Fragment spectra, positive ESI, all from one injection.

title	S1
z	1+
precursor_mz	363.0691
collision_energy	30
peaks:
[60.0560,2]
[119.0497,6] C8H7O+
[147.0441,10] C9H7O2+ coumaroyl acylium
[157.0109,64] C4H6NaO5+
[175.0392,44] C10H7O3+
[207.0655,99] C11H11O4+ (*C(=O)C=Cc1cc(OC)c(O)c(OC)c1)
[213.9302,4]
[229.0474,100] C11H10NaO4+
[247.0576,3]
[363.0680,17] C15H16NaO9+ precursor
-> [M+Na]+ of C15H16O9, probably Sinapoyl malate, COc1cc(C=CC(=O)OC(CC(=O)O)C(=O)O)cc(OC)c1O. Estimated probability 0.83. Elutes at 6.2 min.
Chance of each structure for C15H16O9 [M+Na]+: 83% Sinapoyl malate, COc1cc(C=CC(=O)OC(CC(=O)O)C(=O)O)cc(OC)c1O; 17% none of these

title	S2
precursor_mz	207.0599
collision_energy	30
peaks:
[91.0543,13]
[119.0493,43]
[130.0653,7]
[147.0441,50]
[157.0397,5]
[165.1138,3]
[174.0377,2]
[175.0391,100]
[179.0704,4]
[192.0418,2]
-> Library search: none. No confident formula. By mass alone: 130.0653 C9H8N+, 91.0543 C7H7+. The spectrum may be mixed. Elutes at 6.1 min.

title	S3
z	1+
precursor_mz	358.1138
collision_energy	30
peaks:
[119.0492,4] C8H7O+
[147.0442,7] C9H7O2+
[175.0392,35] C10H7O3+
[207.0654,100] C11H11O4+
-> [M+NH4]+ of C15H16O9; best candidate, uncertain: Sinapoyl malate, COc1cc(C=CC(=O)OC(CC(=O)O)C(=O)O)cc(OC)c1O. Estimated probability 0.55. Elutes at 6.1 min.
Chance of each structure for C15H16O9 [M+NH4]+: 55% Sinapoyl malate, COc1cc(C=CC(=O)OC(CC(=O)O)C(=O)O)cc(OC)c1O; 45% none of these

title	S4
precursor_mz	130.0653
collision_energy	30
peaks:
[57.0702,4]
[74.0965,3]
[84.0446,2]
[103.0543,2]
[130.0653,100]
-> Best ion formula, uncertain: C9H8N+. Elutes at 6.1 min.

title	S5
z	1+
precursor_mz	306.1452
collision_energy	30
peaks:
[145.0524,5]
[160.0759,100] C10H10NO+
-> Best ion formula, uncertain: C15H20N3O4+. Estimated probability 0.80. Elutes at 6.3 min.
Chance of each structure for C15H19N3O4 [M+H]+: 36% NC(CCC(=O)NCCc1c[nH]c2ccc(O)cc12)C(=O)O; 4% NC(CCC(=O)O)C(=O)NCCc1c[nH]c2ccc(O)cc12; 60% none of these

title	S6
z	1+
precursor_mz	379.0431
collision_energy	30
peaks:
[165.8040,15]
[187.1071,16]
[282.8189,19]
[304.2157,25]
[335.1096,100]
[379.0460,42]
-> The ion is C15H16KO9+. Another ion of the same compound would help confirm this. Elutes at 6.3 min.

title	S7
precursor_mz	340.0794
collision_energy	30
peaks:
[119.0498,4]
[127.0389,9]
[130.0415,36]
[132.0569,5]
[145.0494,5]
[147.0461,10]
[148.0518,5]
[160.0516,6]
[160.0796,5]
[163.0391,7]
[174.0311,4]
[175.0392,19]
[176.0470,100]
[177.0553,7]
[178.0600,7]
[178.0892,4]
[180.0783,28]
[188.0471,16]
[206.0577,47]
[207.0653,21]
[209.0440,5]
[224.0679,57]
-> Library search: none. Candidate ion formulas, none certain: C11H19NO9P+ 0.61; C16H15NNaO6+ 0.32. Top candidate: [M+H]+ of C11H18NO9P. If C11H19NO9P+: peaks explained: 224.0679 C7H15NO5P+, 209.0440 C10H9O5+, 206.0577 C7H13NO4P+, 188.0471 C7H11NO3P+, 180.0783 C6H15NO3P+, 177.0553 C10H9O3+, 176.0470 C6H11NO3P+, 175.0392 C10H7O3+, 163.0391 C9H7O3+, 145.0494 C6H9O4+, 127.0389 C6H7O3+, 119.0498 C8H7O+. Elutes at 6.1 min.

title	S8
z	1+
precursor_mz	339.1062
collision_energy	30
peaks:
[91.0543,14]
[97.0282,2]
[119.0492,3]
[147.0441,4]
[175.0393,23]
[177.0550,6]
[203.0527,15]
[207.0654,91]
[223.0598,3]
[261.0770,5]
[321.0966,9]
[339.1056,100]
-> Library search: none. Candidate ion formulas, none certain: C14H20NaO8+ 0.38; C10H20N4O7P+ 0.15. Precursor loses H2O to 321.0966. By mass alone: 91.0543 C7H7+. Often a marker: 91.0543 (benzyl or tropylium); isomers are possible. Elutes at 6.2 min.

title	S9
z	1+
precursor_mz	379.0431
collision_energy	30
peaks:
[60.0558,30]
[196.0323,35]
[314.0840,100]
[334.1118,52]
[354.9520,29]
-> The ion is C15H16KO9+. Another ion of the same compound would help confirm this. Some main peaks are unassigned, so the spectrum may be mixed. Elutes at 6.1 min.

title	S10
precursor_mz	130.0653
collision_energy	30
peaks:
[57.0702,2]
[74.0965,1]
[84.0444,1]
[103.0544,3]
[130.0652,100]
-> Best ion formula, uncertain: C9H8N+. Elutes at 6.2 min.

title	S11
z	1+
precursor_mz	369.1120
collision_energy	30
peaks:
[69.0338,2]
[71.9904,4]
[85.0285,12] C4H5O2+
[97.0285,3]
[117.0578,2]
[127.0389,3]
[130.0653,79] C9H8N+ indolylmethyl (quinolinium)
[145.0497,3]
[149.0300,2]
[156.0685,5]
[162.0373,9] C9H8NS+
[173.0296,5]
[174.0374,28] C10H8NS+
[189.0481,5] C10H9N2S+
[190.0560,10] C10H10N2S+•
[207.0589,100] C10H11N2OS+ (*SC(Cc1c[nH]c2ccccc12)=NO)
[213.9539,3]
[231.0584,3]
-> [M+H]+ of C16H20N2O6S, probably 3-Indolylmethyldesulfoglucosinolate, OCC1OC(SC(Cc2c[nH]c3ccccc23)=NO)C(O)C(O)C1O. Estimated probability 0.78. Elutes at 6.1 min.
Chance of each structure for C16H20N2O6S [M+H]+: 78% 3-Indolylmethyldesulfoglucosinolate, OCC1OC(SC(Cc2c[nH]c3ccccc23)=NO)C(O)C(O)C1O; 22% none of these

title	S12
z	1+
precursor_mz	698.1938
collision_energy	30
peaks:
[175.0392,14] C10H7O3+
[207.0655,100] C11H11O4+
-> Likely formula C30H32O18 ([M+NH4]+, ion C30H36NO18+). Estimated probability 0.87. Elutes at 6.1 min.

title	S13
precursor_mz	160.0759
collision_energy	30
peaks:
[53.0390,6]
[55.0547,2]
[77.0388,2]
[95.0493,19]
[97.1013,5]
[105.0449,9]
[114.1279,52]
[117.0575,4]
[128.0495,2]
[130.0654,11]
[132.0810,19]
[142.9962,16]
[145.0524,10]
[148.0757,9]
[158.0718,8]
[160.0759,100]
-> Best ion formula, uncertain: C10H10NO+. May be an in-source fragment. Elutes at 6.1 min.

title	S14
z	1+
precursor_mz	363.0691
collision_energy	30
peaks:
[119.0493,6] C8H7O+
[147.0443,10] C9H7O2+ coumaroyl acylium
[157.0109,63] C4H6NaO5+
[175.0392,46] C10H7O3+
[207.0655,95] C11H11O4+ (*C(=O)C=Cc1cc(OC)c(O)c(OC)c1)
[229.0474,100] C11H10NaO4+
[247.0581,4] C11H12NaO5+
[363.0681,18] C15H16NaO9+ precursor
-> [M+Na]+ of C15H16O9, probably Sinapoyl malate, COc1cc(C=CC(=O)OC(CC(=O)O)C(=O)O)cc(OC)c1O. Likely class: Cinnamic acids and derivatives. Estimated probability 0.83. Elutes at 6.3 min.
Chance of each structure for C15H16O9 [M+Na]+: 83% Sinapoyl malate, COc1cc(C=CC(=O)OC(CC(=O)O)C(=O)O)cc(OC)c1O; 17% none of these

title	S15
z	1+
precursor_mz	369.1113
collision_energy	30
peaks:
[69.0336,5] C4H5O+
[85.0284,8] C4H5O2+
[127.0389,5] C6H7O3+
[130.0654,52] C9H8N+ indolylmethyl (quinolinium)
[147.0438,2]
[149.0299,2]
[156.0683,3]
[162.0371,6] C9H8NS+
[173.0299,3]
[174.0373,17] C10H8NS+
[175.0389,14] C10H7O3+
[189.0485,2]
[190.0563,8]
[207.0609,100] C6H11N2O6+
[231.0590,20] C12H11N2OS+
[338.1264,11]
[351.1058,5]
-> [M+H]+ of C16H20N2O6S, probably 3-Indolylmethyldesulfoglucosinolate, OCC1OC(SC(Cc2c[nH]c3ccccc23)=NO)C(O)C(O)C1O. Estimated probability 0.76. Elutes at 6.2 min.
Chance of each structure for C16H20N2O6S [M+H]+: 76% 3-Indolylmethyldesulfoglucosinolate, OCC1OC(SC(Cc2c[nH]c3ccccc23)=NO)C(O)C(O)C1O; 24% none of these

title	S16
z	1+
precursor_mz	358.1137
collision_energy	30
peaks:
[119.0492,4]
[147.0443,6] C9H7O2+
[175.0392,31] C10H7O3+
[207.0654,100] C11H11O4+
-> [M+NH4]+ of C15H16O9; best candidate, uncertain: Sinapoyl malate, COc1cc(C=CC(=O)OC(CC(=O)O)C(=O)O)cc(OC)c1O. Estimated probability 0.55. Elutes at 6.2 min.
Chance of each structure for C15H16O9 [M+NH4]+: 55% Sinapoyl malate, COc1cc(C=CC(=O)OC(CC(=O)O)C(=O)O)cc(OC)c1O; 45% none of these

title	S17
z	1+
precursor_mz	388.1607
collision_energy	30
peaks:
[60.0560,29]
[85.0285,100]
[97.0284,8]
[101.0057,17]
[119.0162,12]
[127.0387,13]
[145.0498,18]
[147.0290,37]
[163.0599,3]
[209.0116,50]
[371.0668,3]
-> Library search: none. No confident formula. By mass alone: 147.0290 C5H7O5+, 145.0498 C6H9O4+, 127.0387 C6H7O3+, 97.0284 C5H5O2+, 85.0285 C4H5O2+. Elutes at 6.2 min.

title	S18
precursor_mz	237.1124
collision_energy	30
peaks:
[83.0492,15] C5H7O+
[85.0285,100] C4H5O2+
[111.0442,7] C6H7O2+
[125.0599,29] C7H9O2+
[125.0961,3]
[135.0805,36] C9H11O+
[147.0678,7]
[149.0963,5] C10H13O+
[153.0549,11] C8H9O3+
[153.0910,35] C9H13O2+
[159.0806,9] C11H11O+
[160.0758,50]
[177.0911,50] C11H13O2+
[179.0705,9] C10H11O3+
[181.0496,8] C9H9O4+
[191.1067,16] C12H15O2+
[195.1018,13] C11H15O3+
[204.0482,6]
[209.1174,40] C12H17O3+
[214.0346,4]
[219.1019,43] C13H15O3+
[237.1124,33] C13H17O4+ precursor
-> Likely formula C13H16O4 ([M+H]+, ion C13H17O4+). Estimated probability 0.80. Elutes at 6.1 min.
Chance of each structure for C13H16O4 [M+H]+: 5% CC1(C)CC(=O)C2=C(C1)OC1OC(=O)CC21C; 5% CC1(C)CC(=O)C2=C(C1)OC1(C)OC(=O)CC21; 90% none of these

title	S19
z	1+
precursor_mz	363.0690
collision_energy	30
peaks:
[119.0492,6] C8H7O+
[147.0442,9] C9H7O2+ coumaroyl acylium
[157.0109,60] C4H6NaO5+
[175.0392,47] C10H7O3+
[207.0654,100] C11H11O4+ (*C(=O)C=Cc1cc(OC)c(O)c(OC)c1)
[215.7757,2]
[229.0473,93] C11H10NaO4+
[247.0576,3]
[363.0667,13] C15H16NaO9+ precursor
-> [M+Na]+ of C15H16O9, probably Sinapoyl malate, COc1cc(C=CC(=O)OC(CC(=O)O)C(=O)O)cc(OC)c1O. Estimated probability 0.83. Elutes at 6.2 min.
Chance of each structure for C15H16O9 [M+Na]+: 83% Sinapoyl malate, COc1cc(C=CC(=O)OC(CC(=O)O)C(=O)O)cc(OC)c1O; 17% none of these

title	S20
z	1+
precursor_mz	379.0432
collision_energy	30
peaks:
[62.9298,9]
[75.0431,11] C3H7O2+
[213.0033,100] C8H5O7+
[304.2082,13]
[315.8683,11]
-> [M+K]+ of C15H16O9; best candidate, uncertain: Sinapoyl malate, COc1cc(C=CC(=O)OC(CC(=O)O)C(=O)O)cc(OC)c1O. Another ion of the same compound would help confirm this. Estimated probability 0.52. Elutes at 6.1 min.

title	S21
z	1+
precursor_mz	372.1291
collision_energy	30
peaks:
[65.9249,6]
[147.0469,29]
[164.0744,9]
[165.0769,10] C6H13O5+
[175.0385,13] C10H7O3+
[207.0653,100] C11H11O4+
[231.8129,7]
-> Best ion formula, uncertain: C16H22NO9+. A better scan would help confirm this. Estimated probability 0.88. Elutes at 6.3 min.

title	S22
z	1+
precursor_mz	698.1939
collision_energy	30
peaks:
[175.0392,16] C10H7O3+
[207.0654,100] C11H11O4+
-> Likely formula C30H32O18 ([M+NH4]+, ion C30H36NO18+). Estimated probability 0.87. Elutes at 6.1 min.

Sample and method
Sample origin: Arabidopsis thaliana
Mass spectrometer: Thermo Q Exactive HF hybrid Orbitrap
Method: HILIC amide, positive mode
Material: plant tissue
Project: Arabidopsis Nit1 knockout metabolomics
Accession: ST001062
